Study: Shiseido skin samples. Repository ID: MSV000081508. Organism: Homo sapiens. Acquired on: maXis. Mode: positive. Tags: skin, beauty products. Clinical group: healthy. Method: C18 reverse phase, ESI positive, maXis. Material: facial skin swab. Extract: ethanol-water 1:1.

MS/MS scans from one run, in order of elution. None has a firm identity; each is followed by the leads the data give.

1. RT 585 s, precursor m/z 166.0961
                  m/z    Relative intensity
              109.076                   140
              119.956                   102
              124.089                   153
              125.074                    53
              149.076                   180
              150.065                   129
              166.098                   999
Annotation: Tentative composition C8H12N3O+. A better scan would help confirm this.

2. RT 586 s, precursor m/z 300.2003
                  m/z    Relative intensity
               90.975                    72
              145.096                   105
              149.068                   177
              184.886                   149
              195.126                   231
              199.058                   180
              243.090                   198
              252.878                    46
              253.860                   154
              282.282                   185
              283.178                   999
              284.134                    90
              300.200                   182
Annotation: Tentative composition C12H30NO7+. A better scan would help confirm this.
Peak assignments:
- 300.200 = precursor
- 283.178 = C12H27O7+ (NH3 lost)

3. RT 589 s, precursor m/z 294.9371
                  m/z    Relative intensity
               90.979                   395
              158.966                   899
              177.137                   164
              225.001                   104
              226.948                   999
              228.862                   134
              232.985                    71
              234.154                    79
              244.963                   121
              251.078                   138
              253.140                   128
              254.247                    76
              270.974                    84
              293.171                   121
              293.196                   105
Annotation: Likely inorganic or metal-containing ion.

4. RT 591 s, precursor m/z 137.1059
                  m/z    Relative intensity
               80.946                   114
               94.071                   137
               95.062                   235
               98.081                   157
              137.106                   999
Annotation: Tentative composition C8H13N2+. A better scan would help confirm this.

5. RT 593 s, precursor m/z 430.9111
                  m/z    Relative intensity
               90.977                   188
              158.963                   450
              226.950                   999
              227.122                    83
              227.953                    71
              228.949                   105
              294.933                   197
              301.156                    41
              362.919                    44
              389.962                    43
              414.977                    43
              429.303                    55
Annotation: Likely inorganic or metal-containing ion.

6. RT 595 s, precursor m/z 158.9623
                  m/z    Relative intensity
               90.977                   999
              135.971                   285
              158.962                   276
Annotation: Reads as salt cluster ion (C2H2O4Na3+). A better scan would help confirm this.

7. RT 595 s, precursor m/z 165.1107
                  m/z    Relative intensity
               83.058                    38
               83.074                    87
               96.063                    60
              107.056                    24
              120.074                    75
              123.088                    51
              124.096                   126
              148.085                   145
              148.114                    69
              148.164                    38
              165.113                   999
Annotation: C6H14N4Na+; most likely C6H14N4 as [M+Na]+. No structure assigned. A better scan would help confirm this.
Peak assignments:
- 165.113 = precursor
- 148.085 = C6H11N3Na+ (NH3 lost)
- 123.088 = C5H12N2Na+ (CH2N2 lost)
- 107.056 = C4H8N2Na+ (C2H6N2 lost)
- 83.058 = C2H8N2Na+ (C4H6N2 lost)

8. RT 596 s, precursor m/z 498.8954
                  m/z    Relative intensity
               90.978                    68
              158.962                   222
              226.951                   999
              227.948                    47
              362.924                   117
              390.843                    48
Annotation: Likely inorganic or metal-containing ion.

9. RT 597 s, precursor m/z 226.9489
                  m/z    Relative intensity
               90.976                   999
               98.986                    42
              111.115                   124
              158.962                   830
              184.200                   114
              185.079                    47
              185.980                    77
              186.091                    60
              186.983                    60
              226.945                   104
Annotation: Reads as salt cluster ion (C3H3O6Na4+). A better scan would help confirm this.

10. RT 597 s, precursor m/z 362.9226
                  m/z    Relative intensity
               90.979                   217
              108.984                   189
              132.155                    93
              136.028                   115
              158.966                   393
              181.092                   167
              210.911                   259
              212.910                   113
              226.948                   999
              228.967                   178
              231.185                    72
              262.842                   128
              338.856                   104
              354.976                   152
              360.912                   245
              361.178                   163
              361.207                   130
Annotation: Likely inorganic or metal-containing ion. A better scan would help confirm this.

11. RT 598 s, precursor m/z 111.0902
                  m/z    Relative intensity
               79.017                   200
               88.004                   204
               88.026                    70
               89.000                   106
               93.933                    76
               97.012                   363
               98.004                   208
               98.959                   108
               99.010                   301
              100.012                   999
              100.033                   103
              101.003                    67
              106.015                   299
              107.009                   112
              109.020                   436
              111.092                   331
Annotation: Tentative composition C6H11N2+. Much of the strong signal is not assigned to this ion.

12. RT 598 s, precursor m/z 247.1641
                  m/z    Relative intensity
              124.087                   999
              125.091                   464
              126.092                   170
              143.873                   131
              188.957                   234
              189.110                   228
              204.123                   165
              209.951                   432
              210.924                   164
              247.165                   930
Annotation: Tentative composition C12H19N6+. A better scan would help confirm this.

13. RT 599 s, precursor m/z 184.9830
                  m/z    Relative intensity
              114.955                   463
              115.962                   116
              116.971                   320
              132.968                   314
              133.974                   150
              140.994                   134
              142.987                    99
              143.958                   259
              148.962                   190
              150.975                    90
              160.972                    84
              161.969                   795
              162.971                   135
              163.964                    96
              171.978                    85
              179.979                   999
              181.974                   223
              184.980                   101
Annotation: Likely inorganic or metal-containing ion.

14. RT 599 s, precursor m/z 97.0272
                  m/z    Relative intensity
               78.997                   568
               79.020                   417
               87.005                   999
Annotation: Tentative composition C5H5O2+. A better scan would help confirm this.

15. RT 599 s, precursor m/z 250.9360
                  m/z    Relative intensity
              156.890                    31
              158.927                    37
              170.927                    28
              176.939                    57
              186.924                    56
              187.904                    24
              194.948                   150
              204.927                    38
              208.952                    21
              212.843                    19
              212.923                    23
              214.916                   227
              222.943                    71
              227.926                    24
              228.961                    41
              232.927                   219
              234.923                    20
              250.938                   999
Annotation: Tentative composition C4H5NaO7PS+. A better scan would help confirm this.
Peak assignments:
- 250.938 = precursor
- 232.927 = C4H3NaO6PS+ (H2O lost)
- 222.943 = C3H5NaO6PS+ (CO lost)
- 194.948 = C2H5NaO5PS+ (C2O2 lost)
- 186.924 = C3HNaO4PS+ (CH2O2 + H2O lost)
- 176.939 = C2H3NaO4PS+ (C2H2O3 lost)
- 170.927 = C3HNaO3PS+ (CH4O4 lost)
- 158.927 = C2HNaO3PS+ (C2H4O4 lost)

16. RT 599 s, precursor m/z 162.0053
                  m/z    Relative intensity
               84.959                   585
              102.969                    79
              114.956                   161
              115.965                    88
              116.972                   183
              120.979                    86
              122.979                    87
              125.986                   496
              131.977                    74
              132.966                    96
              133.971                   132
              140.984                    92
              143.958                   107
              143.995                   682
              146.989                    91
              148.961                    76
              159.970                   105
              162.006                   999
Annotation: Likely inorganic or metal-containing ion. A better scan would help confirm this.

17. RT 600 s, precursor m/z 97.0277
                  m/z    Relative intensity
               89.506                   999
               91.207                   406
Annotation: Tentative composition C5H5O2+. A better scan would help confirm this.

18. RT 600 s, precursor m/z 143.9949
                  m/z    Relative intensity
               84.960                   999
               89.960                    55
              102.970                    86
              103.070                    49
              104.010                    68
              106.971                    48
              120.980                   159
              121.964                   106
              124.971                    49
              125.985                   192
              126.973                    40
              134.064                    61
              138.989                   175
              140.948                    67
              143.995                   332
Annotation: Likely inorganic or metal-containing ion.
